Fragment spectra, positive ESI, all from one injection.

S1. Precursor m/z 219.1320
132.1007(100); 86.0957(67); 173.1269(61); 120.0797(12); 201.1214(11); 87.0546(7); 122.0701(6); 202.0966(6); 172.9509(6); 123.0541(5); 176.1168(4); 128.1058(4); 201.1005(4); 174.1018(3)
[M+H]+ of C9H18N2O4; a weak lead is Serylleucine, CC(C)CC(NC(=O)C(N)CO)C(=O)O or something close to it. Likely class: Carboxylic acids and derivatives. Confidence 0.70. Observed at 35 s.
Candidates for C9H18N2O4 [M+H]+, with the chance of each: Serylleucine, CC(C)CC(NC(=O)C(N)CO)C(=O)O: 70%; Ser-Ile, CCC(C)C(NC(=O)C(N)CO)C(=O)O: 5%; other: 25%
Peaks: m/z 201.1214 C9H17N2O3+ loss of H2O; m/z 173.1269 C8H17N2O2+ loss of CH2O2; m/z 132.1007 C6H14NO2+ loss of C3H5NO2; m/z 128.1058 C7H14NO+ loss of C2H5NO3; m/z 123.0541 C6H7N2O+ loss of C3H12O3; m/z 120.0797 C8H10N+ loss of CH9NO4; m/z 87.0546 C3H7N2O+; m/z 86.0957 C5H12N+

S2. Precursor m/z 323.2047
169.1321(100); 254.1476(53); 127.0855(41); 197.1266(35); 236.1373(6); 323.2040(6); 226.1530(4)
Ion formula probably C16H27N4O3+. Confidence 0.83. Observed at 72 s.
Peaks: m/z 323.2040 C16H27N4O3+ precursor; m/z 254.1476 C12H20N3O3+ loss of C4H7N; m/z 236.1373 C12H18N3O2+ loss of C4H9NO; m/z 197.1266 C10H17N2O2+; m/z 169.1321 C9H17N2O+; m/z 127.0855 C6H11N2O+

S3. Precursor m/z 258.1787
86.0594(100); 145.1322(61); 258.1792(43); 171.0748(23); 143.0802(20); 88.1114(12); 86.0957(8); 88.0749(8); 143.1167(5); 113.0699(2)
C12H24N3O3+; most likely C12H23N3O3 as [M+H]+. No structure assigned. Likely class: Carboxylic acids and derivatives. Confidence 0.90. Observed at 75 s.
Candidates for C12H23N3O3 [M+H]+, with the chance of each: CC(C)CCNC(=O)CNC(=O)C1CC(O)CN1 (in silico): 14%; CCC(C)CNC(=O)CNC(=O)C1CC(O)CN1 (in silico): 4%; other: 82%
Peaks: m/z 258.1792 C12H24N3O3+ precursor; m/z 171.0748 C7H11N2O3+ loss of C5H13N; m/z 145.1322 C7H17N2O+; m/z 143.1167 C7H15N2O+; m/z 143.0802 C6H11N2O2+; m/z 88.1114 C5H14N+; m/z 88.0749 C4H10NO+; m/z 86.0957 C5H12N+; m/z 86.0594 C4H8NO+

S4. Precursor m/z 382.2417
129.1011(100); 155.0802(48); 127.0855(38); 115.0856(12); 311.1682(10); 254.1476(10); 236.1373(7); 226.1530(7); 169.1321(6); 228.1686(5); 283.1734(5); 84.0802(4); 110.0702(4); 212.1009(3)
Ion formula probably C18H32N5O4+. Confidence 0.75. Observed at 90 s.
Peaks: m/z 311.1682 C14H23N4O4+ loss of C4H9N; m/z 283.1734 C13H23N4O3+ loss of C5H9NO; m/z 254.1476 C12H20N3O3+; m/z 236.1373 C12H18N3O2+; m/z 228.1686 C11H22N3O2+; m/z 226.1530 C11H20N3O2+; m/z 169.1321 C9H17N2O+; m/z 155.0802 C7H11N2O2+; m/z 129.1011 C6H13N2O+; m/z 127.0855 C6H11N2O+; m/z 115.0856 C5H11N2O+

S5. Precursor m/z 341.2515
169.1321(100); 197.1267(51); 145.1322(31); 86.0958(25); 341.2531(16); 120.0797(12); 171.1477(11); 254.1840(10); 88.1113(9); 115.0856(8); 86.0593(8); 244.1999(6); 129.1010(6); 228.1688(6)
C17H33N4O3+; most likely C17H32N4O3 as [M+H]+. No structure assigned. Confidence 0.77. Observed at 125 s.
Peaks: m/z 341.2531 C17H33N4O3+ precursor; m/z 254.1840 C13H24N3O2+ loss of C4H9NO; m/z 244.1999 C12H26N3O2+ loss of C5H7NO; m/z 228.1688 C11H22N3O2+; m/z 197.1267 C10H17N2O2+; m/z 171.1477 C9H19N2O+; m/z 169.1321 C9H17N2O+; m/z 145.1322 C7H17N2O+; m/z 129.1010 C6H13N2O+; m/z 120.0797 C8H10N+; m/z 115.0856 C5H11N2O+; m/z 88.1113 C5H14N+; m/z 86.0958 C5H12N+; m/z 86.0593 C4H8NO+

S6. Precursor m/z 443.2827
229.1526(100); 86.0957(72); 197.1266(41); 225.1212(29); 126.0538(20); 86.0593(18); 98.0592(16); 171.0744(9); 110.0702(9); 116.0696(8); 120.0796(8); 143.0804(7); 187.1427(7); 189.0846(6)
C21H39N4O6+; most likely C21H38N4O6 as [M+H]+. No structure assigned. Confidence 0.89. Observed at 128 s.
Peaks: m/z 229.1526 C11H21N2O3+; m/z 225.1212 C11H17N2O3+; m/z 197.1266 C10H17N2O2+; m/z 189.0846 C7H13N2O4+; m/z 187.1427 C9H19N2O2+; m/z 171.0744 C7H11N2O3+; m/z 143.0804 C6H11N2O2+; m/z 126.0538 C6H8NO2+; m/z 120.0796 C8H10N+; m/z 116.0696 C5H10NO2+; m/z 110.0702 C5H8N3+; m/z 98.0592 C5H8NO+; m/z 86.0957 C5H12N+; m/z 86.0593 C4H8NO+

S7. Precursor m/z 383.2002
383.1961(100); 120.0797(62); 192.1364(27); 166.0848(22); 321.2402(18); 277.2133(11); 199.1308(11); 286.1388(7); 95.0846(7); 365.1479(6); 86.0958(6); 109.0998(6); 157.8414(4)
Small ions: 120.0797 C8H10N+, 109.0998 C8H13+, 95.0846 C7H11+, 86.0958 C5H12N+. Formula: undetermined. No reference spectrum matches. Observed at 215 s.

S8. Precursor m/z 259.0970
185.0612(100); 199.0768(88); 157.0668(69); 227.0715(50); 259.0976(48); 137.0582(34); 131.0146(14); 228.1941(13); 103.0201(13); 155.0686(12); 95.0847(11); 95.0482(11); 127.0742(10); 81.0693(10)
Neutral losses: CH4O to 227.0715, C2H4O2 to 199.0768. Tentative formulas, best first: C12H19O4S+, score 0.66. Assuming C12H19O4S+: main product ions: 227.0715 C11H15O3S+, 199.0768 C10H15O2S+, 185.0612 C9H13O2S+, 157.0668 C8H13OS+, 155.0686 C8H11O3+, 137.0582 C8H9O2+, 131.0146 C5H7O2S+, 127.0742 C7H11O2+, 103.0201 C4H7OS+, 95.0847 C7H11+, 95.0482 C6H7O+, 81.0693 C6H9+. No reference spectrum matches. Observed at 223 s.

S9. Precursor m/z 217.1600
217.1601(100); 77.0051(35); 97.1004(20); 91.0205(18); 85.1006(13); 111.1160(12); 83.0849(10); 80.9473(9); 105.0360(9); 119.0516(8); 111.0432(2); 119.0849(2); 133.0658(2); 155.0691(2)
C12H25OS+; most likely C12H24OS as [M+H]+. No structure assigned. A better scan would help confirm this. Confidence 0.85. Observed at 243 s.
Peaks: m/z 217.1601 C12H25OS+ precursor; m/z 119.0516 C5H11OS+ loss of C7H14; m/z 111.1160 C8H15+; m/z 105.0360 C4H9OS+; m/z 97.1004 C7H13+; m/z 91.0205 C3H7OS+; m/z 85.1006 C6H13+; m/z 83.0849 C6H11+; m/z 77.0051 C2H5OS+

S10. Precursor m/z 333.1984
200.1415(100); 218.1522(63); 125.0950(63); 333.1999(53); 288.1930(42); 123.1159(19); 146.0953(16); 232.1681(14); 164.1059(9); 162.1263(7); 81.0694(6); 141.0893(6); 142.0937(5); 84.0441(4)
Tentative formulas, best first: C15H29N2O6+, score 0.58. Top candidate: [M+H]+ of C15H28N2O6. Assuming C15H29N2O6+: assigned ions: 218.1522 C14H20NO+, 200.1415 C14H18N+, 164.1059 C10H14NO+, 162.1263 C11H16N+, 146.0953 C10H12N+, 141.0893 C8H13O2+, 125.0950 C8H13O+, 123.1159 C9H15+, 81.0694 C6H9+. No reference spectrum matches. Observed at 271 s.

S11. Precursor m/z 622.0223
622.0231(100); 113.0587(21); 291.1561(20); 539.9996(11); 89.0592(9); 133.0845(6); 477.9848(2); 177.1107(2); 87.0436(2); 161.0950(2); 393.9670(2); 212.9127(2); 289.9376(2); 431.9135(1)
Small ions: 133.0845 C6H13O3+, 113.0587 C6H9O2+, 89.0592 C4H9O2+, 87.0436 C4H7O2+. Formula: undetermined. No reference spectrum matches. Observed at 296 s.

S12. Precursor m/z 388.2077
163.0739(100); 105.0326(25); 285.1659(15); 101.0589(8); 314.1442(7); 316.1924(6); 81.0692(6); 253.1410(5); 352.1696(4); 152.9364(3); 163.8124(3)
Ion formula probably C22H30NO5+. Confidence 0.85. Observed at 321 s.
Peaks: m/z 285.1659 C15H25O5+; m/z 253.1410 C14H21O4+; m/z 163.0739 C10H11O2+; m/z 105.0326 C7H5O+; m/z 101.0589 C5H9O2+; m/z 81.0692 C6H9+

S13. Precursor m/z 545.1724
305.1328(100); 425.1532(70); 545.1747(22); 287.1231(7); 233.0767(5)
C29H30NaO9+; most likely C29H30O9 as [M+Na]+. No structure assigned. Confidence 0.83. Observed at 377 s.
Peaks: m/z 545.1747 C29H30NaO9+ precursor; m/z 425.1532 C22H26NaO7+; m/z 305.1328 C15H22NaO5+; m/z 287.1231 C15H20NaO4+; m/z 233.0767 C11H14NaO4+

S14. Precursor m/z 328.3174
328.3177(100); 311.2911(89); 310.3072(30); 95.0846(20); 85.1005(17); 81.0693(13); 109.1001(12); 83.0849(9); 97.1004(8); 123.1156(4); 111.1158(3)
Likely NAE 18:0, CCCCCCCCCCCCCCCCCC(=O)NCCO or a close isomer (C20H41NO2, [M+H]+). Likely class: Organonitrogen compounds. Confidence 0.82. Observed at 389 s.
Candidates for C20H41NO2 [M+H]+, with the chance of each: NAE 18:0, CCCCCCCCCCCCCCCCCC(=O)NCCO: 82%; other: 18%
Peaks: m/z 328.3177 C20H42NO2+ precursor; m/z 311.2911 C20H39O2+ loss of NH3; m/z 310.3072 C20H40NO+ loss of H2O; m/z 123.1156 C9H15+; m/z 109.1001 C8H13+; m/z 97.1004 C7H13+; m/z 95.0846 C7H11+; m/z 85.1005 C6H13+; m/z 83.0849 C6H11+; m/z 81.0693 C6H9+

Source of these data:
Species: Homo sapiens
Instrument: Q Exactive
Material: tooth powder
Extract: methanol-water (1:1)
Clinical group: no disease reported
Method: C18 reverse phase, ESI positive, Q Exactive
Study: phase2 1000 teeth
Repository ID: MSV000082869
